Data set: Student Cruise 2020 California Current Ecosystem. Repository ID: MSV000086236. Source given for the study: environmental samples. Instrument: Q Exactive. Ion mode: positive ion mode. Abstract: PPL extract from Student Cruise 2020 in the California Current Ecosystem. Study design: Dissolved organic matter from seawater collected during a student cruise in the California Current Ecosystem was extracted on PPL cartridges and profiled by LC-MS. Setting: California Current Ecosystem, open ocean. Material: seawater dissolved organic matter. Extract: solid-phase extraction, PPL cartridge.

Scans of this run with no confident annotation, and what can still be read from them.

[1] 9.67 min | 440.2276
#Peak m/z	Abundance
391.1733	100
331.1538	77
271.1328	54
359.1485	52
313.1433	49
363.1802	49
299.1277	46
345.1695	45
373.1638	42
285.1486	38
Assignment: Ion C22H34NO8+, likely [M+NH4]+ of C22H30O8; structure open.

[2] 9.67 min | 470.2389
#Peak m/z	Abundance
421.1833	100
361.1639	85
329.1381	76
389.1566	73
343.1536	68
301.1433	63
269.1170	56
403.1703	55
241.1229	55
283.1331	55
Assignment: Composition C23H36NO9+; not identified further. This scan alone may not settle the call.

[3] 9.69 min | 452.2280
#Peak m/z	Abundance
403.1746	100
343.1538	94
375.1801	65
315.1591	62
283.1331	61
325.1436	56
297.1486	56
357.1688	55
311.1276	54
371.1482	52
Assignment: Ion C23H34NO8+, likely [M+NH4]+ of C23H30O8; structure open.

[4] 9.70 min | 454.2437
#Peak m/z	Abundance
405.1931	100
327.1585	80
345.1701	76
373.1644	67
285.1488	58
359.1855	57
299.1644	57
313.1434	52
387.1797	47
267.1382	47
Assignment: Ion C23H36NO8+, likely [M+NH4]+ of C23H32O8; structure open.

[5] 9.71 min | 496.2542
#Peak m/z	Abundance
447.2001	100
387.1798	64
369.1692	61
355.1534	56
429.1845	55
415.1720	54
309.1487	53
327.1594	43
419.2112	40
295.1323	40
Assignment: Ion C25H38NO9+, likely [M+NH4]+ of C25H34O9; structure open.

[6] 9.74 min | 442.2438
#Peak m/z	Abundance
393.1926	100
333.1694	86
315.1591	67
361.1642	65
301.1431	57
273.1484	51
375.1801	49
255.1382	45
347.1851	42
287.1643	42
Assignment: Ion C22H36NO8+, likely [M+NH4]+ of C22H32O8; structure open.

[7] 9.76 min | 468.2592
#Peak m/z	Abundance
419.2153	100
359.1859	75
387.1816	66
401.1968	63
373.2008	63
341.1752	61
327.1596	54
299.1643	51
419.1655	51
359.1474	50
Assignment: Composition C24H38NO8+; not identified further.

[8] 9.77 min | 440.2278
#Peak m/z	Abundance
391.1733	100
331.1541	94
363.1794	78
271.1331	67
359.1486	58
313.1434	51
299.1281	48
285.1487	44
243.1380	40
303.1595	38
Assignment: Ion C22H34NO8+, likely [M+NH4]+ of C22H30O8; structure open.

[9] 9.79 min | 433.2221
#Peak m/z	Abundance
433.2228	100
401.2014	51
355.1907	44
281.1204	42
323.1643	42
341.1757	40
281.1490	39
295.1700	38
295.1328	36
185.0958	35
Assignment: Tentative composition C24H33O7+. Confidence 0.72.
Assigned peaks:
  185.0958 = C13H13O+
  295.1700 = C20H23O2+
  323.1643 = C21H23O3+
  341.1757 = C21H25O4+ (loss of C3H8O3)
  355.1907 = C22H27O4+ (loss of C2H6O3)
  433.2228 = C24H33O7+ (precursor)

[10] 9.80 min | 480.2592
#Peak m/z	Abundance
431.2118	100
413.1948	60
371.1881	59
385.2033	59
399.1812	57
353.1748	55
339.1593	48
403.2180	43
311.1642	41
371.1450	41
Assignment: Composition C25H38NO8+; not identified further. Confidence 1.00.
Assigned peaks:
  353.1748 = C22H25O4+
  385.2033 = C23H29O5+ (loss of C2H9NO3)
  399.1812 = C23H27O6+ (loss of C2H11NO2)

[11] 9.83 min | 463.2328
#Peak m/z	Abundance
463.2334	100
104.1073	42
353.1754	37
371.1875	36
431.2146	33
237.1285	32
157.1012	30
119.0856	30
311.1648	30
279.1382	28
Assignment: Composition C25H35O8+; not identified further. This scan alone may not settle the call. Confidence 0.92.
Assigned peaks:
  119.0856 = C9H11+
  157.1012 = C12H13+
  237.1285 = C17H17O+
  311.1648 = C20H23O3+
  353.1754 = C22H25O4+
  371.1875 = C22H27O5+ (loss of C3H8O3)
  463.2334 = C25H35O8+ (precursor)

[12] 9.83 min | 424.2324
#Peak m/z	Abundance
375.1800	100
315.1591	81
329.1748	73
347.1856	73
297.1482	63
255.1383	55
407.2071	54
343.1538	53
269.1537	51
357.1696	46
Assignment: Ion C22H34NO7+, likely [M+NH4]+ of C22H30O7; structure open.

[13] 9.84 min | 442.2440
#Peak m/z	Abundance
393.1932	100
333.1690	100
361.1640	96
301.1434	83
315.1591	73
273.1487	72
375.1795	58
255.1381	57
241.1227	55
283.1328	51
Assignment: Ion C22H36NO8+, likely [M+NH4]+ of C22H32O8; structure open.

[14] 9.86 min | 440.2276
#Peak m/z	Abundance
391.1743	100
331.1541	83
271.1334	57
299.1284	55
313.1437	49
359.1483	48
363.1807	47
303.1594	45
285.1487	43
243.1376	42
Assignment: Ion C22H34NO8+, likely [M+NH4]+ of C22H30O8; structure open.

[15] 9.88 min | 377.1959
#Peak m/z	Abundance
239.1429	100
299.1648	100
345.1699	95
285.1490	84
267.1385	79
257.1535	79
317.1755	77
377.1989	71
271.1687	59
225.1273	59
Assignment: Ion C21H29O6+, likely [M+H]+ of C21H28O6; structure open. Confidence 0.88.
Assigned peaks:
  225.1273 = C16H17O+
  239.1429 = C17H19O+
  257.1535 = C17H21O2+
  267.1385 = C18H19O2+
  285.1490 = C18H21O3+ (loss of C3H8O3)
  299.1648 = C19H23O3+ (loss of C2H6O3)
  317.1755 = C19H25O4+ (loss of C2H4O2)
  345.1699 = C20H25O5+ (loss of CH4O)
  377.1989 = C21H29O6+ (precursor)
